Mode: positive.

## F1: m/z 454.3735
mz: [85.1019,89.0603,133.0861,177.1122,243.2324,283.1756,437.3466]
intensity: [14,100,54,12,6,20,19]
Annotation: [M+NH4]+ of C23H48O7; a weak lead is CCCCCCCCCCCOCCOCCOCCOCCOCCOCCO or something close to it. Class: Organooxygen compounds. It comes off at 10.6 min.
Peaks: 85.1019: C6H13+; 89.0603: C4H9O2+; 133.0861: C6H13O3+; 177.1122: C8H17O4+; 243.2324: C15H31O2+; 283.1756: C12H27O7+ (C11H25N lost)
Structure candidates for C23H48O7 [M+NH4]+, most likely first: CCCCCCCCCCCOCCOCCOCCOCCOCCOCCO (66%); other (34%)

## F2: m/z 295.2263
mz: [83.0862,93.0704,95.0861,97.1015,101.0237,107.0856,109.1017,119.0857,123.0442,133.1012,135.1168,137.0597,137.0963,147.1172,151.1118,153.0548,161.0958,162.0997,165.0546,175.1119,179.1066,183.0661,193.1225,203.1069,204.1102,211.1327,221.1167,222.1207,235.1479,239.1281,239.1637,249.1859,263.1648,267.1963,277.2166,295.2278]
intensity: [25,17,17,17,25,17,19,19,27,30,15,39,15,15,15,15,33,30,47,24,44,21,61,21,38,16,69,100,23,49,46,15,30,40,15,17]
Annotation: Tentative composition C18H31O3+. It comes off at 10.5 min.
Peaks: 83.0862: C6H11+; 93.0704: C7H9+; 95.0861: C7H11+; 97.1015: C7H13+ (C11H18O3 lost); 101.0237: C4H5O3+ (C14H26 lost); 107.0856: C8H11+ (C10H20O3 lost); 109.1017: C8H13+ (C10H18O3 lost); 119.0857: C9H11+ (C9H20O3 lost); 123.0442: C7H7O2+ (C11H24O lost); 133.1012: C10H13+ (C8H18O3 lost); 135.1168: C10H15+ (C8H16O3 lost); 137.0597: C8H9O2+ (C10H22O lost); 137.0963: C9H13O+ (C9H18O2 lost); 147.1172: C11H15+ (C7H16O3 lost); 151.1118: C10H15O+ (C8H16O2 lost); 153.0548: C8H9O3+ (C10H22 lost); 161.0958: C11H13O+ (C7H18O2 lost); 179.1066: C11H15O2+ (C7H16O lost); 193.1225: C12H17O2+ (C6H14O lost); 211.1327: C12H19O3+ (C6H12 lost); 249.1859: C16H25O2+ (C2H6O lost); 267.1963: C16H27O3+ (C2H4 lost); 277.2166: C18H29O2+ (H2O lost); 295.2278: precursor

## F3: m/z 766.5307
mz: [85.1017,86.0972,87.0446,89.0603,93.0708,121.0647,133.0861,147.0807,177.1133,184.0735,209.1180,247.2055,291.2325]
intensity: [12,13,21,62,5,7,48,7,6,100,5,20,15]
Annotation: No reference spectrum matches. No formula scored well. By mass alone: 133.0861 C6H13O3+, 121.0647 C8H9O+, 89.0603 C4H9O2+, 87.0446 C4H7O2+, 86.0972 C5H12N+, 85.1017 C6H13+. Often a marker: 133.0861 (polyethylene glycol unit), 89.0603 (polyethylene glycol unit); isomers are possible. It comes off at 10.6 min.

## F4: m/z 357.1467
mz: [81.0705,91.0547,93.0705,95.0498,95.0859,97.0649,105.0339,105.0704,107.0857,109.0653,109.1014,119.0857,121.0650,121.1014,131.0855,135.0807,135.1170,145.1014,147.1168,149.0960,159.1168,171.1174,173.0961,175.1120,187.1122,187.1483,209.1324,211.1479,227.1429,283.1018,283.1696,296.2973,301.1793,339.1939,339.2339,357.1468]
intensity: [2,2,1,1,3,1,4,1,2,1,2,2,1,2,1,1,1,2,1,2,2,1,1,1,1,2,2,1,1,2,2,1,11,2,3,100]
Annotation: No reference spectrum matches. No formula scored well. By mass alone: 171.1174 C13H15+, 159.1168 C12H15+, 147.1168 C11H15+, 145.1014 C11H13+, 135.1170 C10H15+, 135.0807 C9H11O+, 131.0855 C10H11+, 121.1014 C9H13+, 121.0650 C8H9O+, 119.0857 C9H11+, 109.1014 C8H13+, 109.0653 C7H9O+, 107.0857 C8H11+, 105.0704 C8H9+, 97.0649 C6H9O+, 95.0859 C7H11+, 95.0498 C6H7O+, 93.0705 C7H9+, 91.0547 C7H7+, 81.0705 C6H9+. Often a marker: 91.0547 (benzyl or tropylium); isomers are possible. It comes off at 10.5 min.

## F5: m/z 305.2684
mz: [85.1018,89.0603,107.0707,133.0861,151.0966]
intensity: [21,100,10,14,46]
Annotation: Likely 2-[2-(2-undecoxyethoxy)ethoxy]ethanol, CCCCCCCCCCCOCCOCCOCCO or a close isomer (C17H36O4, [M+H]+). Class: Organooxygen compounds. It comes off at 10.6 min.
Peaks: 85.1018: C6H13+; 107.0707: C4H11O3+ (C13H26O lost); 151.0966: C6H15O4+ (C11H22 lost)
Structure candidates for C17H36O4 [M+H]+, most likely first: 2-[2-(2-undecoxyethoxy)ethoxy]ethanol, CCCCCCCCCCCOCCOCCOCCO (70%); 2-[2-[2-(8-methyldecoxy)ethoxy]ethoxy]ethanol, CCC(C)CCCCCCCOCCOCCOCCO (3%); other (27%)

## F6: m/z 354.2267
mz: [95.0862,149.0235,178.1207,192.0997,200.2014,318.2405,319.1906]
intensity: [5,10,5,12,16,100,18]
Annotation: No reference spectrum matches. No formula scored well. Precursor loses H2O + NH3 to 319.1906. By mass alone: 95.0862 C7H11+. It comes off at 10.5 min.

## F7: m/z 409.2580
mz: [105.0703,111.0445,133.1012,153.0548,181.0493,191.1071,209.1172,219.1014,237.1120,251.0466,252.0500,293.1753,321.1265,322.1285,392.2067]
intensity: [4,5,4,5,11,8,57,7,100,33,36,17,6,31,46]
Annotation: Ion C23H37O6+, likely [M+H]+ of C23H36O6; structure open. It comes off at 10.5 min.
Peaks: 105.0703: C8H9+; 111.0445: C6H7O2+; 133.1012: C10H13+; 153.0548: C8H9O3+; 181.0493: C9H9O4+; 191.1071: C12H15O2+; 209.1172: C12H17O3+; 219.1014: C13H15O3+ (C10H22O3 lost); 237.1120: C13H17O4+ (C10H20O2 lost); 293.1753: C17H25O4+ (C6H12O2 lost)

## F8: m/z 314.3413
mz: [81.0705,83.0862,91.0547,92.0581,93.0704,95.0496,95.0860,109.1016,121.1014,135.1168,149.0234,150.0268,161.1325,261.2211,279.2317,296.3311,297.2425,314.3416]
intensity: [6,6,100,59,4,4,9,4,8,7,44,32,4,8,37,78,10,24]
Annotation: Ion C20H44NO+, likely [M+H]+ of C20H43NO; structure open. It comes off at 10.5 min.

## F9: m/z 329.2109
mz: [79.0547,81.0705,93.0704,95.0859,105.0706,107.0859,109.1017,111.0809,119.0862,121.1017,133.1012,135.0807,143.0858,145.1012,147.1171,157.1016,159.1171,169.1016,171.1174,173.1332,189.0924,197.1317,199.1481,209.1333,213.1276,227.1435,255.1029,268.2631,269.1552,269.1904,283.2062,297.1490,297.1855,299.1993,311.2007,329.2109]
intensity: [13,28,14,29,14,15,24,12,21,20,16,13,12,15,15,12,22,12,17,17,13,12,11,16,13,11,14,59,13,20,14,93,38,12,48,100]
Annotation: The ion is C21H29O3+. It comes off at 10.5 min.
Peaks: 79.0547: C6H7+; 81.0705: C6H9+; 93.0704: C7H9+; 95.0859: C7H11+; 105.0706: C8H9+; 107.0859: C8H11+; 109.1017: C8H13+; 111.0809: C7H11O+; 119.0862: C9H11+; 121.1017: C9H13+; 133.1012: C10H13+ (C11H16O3 lost); 135.0807: C9H11O+ (C12H18O2 lost); 143.0858: C11H11+ (C10H18O3 lost); 145.1012: C11H13+ (C10H16O3 lost); 147.1171: C11H15+ (C10H14O3 lost); 159.1171: C12H15+ (C9H14O3 lost); 169.1016: C13H13+ (C8H16O3 lost); 171.1174: C13H15+ (C8H14O3 lost); 173.1332: C13H17+ (C8H12O3 lost); 189.0924: C12H13O2+ (C9H16O lost); 199.1481: C15H19+ (C6H10O3 lost); 209.1333: C16H17+ (C5H12O3 lost); 213.1276: C15H17O+ (C6H12O2 lost); 227.1435: C16H19O+ (C5H10O2 lost); 269.1552: C18H21O2+ (C3H8O lost); 269.1904: C19H25O+ (C2H4O2 lost); 283.2062: C20H27O+ (CH2O2 lost); 297.1855: C20H25O2+ (CH4O lost); 311.2007: C21H27O2+ (H2O lost); 329.2109: precursor

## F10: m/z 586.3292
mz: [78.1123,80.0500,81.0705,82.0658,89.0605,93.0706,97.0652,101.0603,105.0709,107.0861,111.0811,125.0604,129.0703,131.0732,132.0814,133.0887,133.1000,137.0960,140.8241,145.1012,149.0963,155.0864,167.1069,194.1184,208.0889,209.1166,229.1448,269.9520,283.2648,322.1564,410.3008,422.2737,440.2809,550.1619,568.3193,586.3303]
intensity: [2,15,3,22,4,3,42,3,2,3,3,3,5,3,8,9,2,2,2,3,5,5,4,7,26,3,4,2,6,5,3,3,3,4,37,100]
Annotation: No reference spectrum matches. Ranked ion formulas (unconfirmed): C33H49NO6P+, score 0.84; C35H44N3O5+, score 0.10. Assuming C33H49NO6P+: fragment formulas: 568.3193 C33H47NO5P+, 283.2648 C18H35O2+, 194.1184 C11H16NO2+, 167.1069 C10H15O2+, 155.0864 C12H11+, 149.0963 C10H13O+, 145.1012 C11H13+, 137.0960 C9H13O+, 132.0814 C9H10N+, 129.0703 C10H9+, 125.0604 C7H9O2+, 111.0811 C7H11O+, 107.0861 C8H11+, 105.0709 C8H9+, 101.0603 C5H9O2+, 97.0652 C6H9O+, 93.0706 C7H9+, 82.0658 C5H8N+, 81.0705 C6H9+, 80.0500 C5H6N+. Precursor loses H2O to 568.3193. It comes off at 10.6 min.

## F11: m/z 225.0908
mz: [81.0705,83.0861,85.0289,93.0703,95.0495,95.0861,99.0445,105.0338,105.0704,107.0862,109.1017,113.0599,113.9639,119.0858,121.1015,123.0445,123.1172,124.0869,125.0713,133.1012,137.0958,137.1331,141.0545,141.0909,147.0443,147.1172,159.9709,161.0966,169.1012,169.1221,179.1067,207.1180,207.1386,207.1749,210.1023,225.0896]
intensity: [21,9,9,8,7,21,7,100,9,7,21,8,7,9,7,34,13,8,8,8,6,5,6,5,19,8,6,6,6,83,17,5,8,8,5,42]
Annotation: The ion is C15H13O2+. It comes off at 10.5 min.

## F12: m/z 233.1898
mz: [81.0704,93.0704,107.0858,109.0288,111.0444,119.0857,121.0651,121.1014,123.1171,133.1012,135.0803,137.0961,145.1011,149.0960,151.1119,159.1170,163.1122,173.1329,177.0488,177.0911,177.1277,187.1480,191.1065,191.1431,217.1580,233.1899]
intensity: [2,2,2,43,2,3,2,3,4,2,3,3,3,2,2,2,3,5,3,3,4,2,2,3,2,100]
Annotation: The ion is C16H25O+. It comes off at 10.5 min.

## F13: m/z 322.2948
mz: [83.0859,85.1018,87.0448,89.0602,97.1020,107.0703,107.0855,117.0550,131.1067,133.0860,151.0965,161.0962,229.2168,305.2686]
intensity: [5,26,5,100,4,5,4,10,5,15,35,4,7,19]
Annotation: [M+NH4]+ of C17H36O4; a weak lead is 2-[2-(2-undecoxyethoxy)ethoxy]ethanol, CCCCCCCCCCCOCCOCCOCCO or something close to it. It comes off at 10.6 min.
Peaks: 83.0859: C6H11+; 85.1018: C6H13+; 87.0448: C4H7O2+; 97.1020: C7H13+; 107.0703: C4H11O3+; 107.0855: C8H11+; 117.0550: C5H9O3+; 131.1067: C7H15O2+ (C10H25NO2 lost); 151.0965: C6H15O4+ (C11H25N lost); 229.2168: C14H29O2+ (C3H11NO2 lost); 305.2686: C17H37O4+ (NH3 lost)
Structure candidates for C17H36O4 [M+NH4]+, most likely first: 2-[2-(2-undecoxyethoxy)ethoxy]ethanol, CCCCCCCCCCCOCCOCCOCCO (66%); 2-[2-[2-(9-methyldecoxy)ethoxy]ethoxy]ethanol, CC(C)CCCCCCCCOCCOCCOCCO (7%); other (27%)

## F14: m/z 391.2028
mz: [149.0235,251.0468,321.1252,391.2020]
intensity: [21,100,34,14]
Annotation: Ion C22H32O4P+, likely [M+H]+ of C22H31O4P; structure open. It comes off at 10.5 min.
Peaks: 251.0468: C12H12O4P+ (C10H20 lost); 321.1252: C17H22O4P+ (C5H10 lost); 391.2020: precursor
Structure candidates for C22H31O4P [M+H]+, most likely first: bis[4-(2-methylbutan-2-yl)phenyl] hydrogen phosphate, CCC(C)(C)c1ccc(OP(=O)(O)Oc2ccc(C(C)(C)CC)cc2)cc1 (11%); other (89%)

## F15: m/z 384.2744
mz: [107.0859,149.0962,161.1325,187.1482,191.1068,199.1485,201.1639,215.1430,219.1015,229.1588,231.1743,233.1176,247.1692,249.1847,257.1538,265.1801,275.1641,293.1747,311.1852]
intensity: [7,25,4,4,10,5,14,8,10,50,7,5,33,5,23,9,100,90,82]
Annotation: Ion C21H38NO5+, likely [M+NH4]+ of C21H34O5; structure open. Much of the strong signal is not assigned to this ion. It comes off at 10.6 min.

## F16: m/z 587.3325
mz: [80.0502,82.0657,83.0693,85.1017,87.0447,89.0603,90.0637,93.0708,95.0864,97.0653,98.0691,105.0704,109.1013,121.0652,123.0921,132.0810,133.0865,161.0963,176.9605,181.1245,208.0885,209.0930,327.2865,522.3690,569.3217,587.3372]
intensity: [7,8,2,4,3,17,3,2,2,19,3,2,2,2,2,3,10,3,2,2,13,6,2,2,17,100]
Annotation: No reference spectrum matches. No formula scored well. By mass alone: 133.0865 C6H13O3+, 132.0810 C9H10N+, 123.0921 C7H11N2+, 121.0652 C8H9O+, 109.1013 C8H13+, 105.0704 C8H9+, 97.0653 C6H9O+, 95.0864 C7H11+, 89.0603 C4H9O2+, 87.0447 C4H7O2+, 85.1017 C6H13+, 82.0657 C5H8N+, 80.0502 C5H6N+. Often a marker: 133.0865 (polyethylene glycol unit), 89.0603 (polyethylene glycol unit); isomers are possible. It comes off at 10.6 min.

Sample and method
Source given for the study: environmental samples
MS platform: Q Exactive
Preparation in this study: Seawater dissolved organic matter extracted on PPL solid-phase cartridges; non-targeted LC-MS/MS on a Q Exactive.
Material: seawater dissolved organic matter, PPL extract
Extract: PPL solid-phase extraction
Setting: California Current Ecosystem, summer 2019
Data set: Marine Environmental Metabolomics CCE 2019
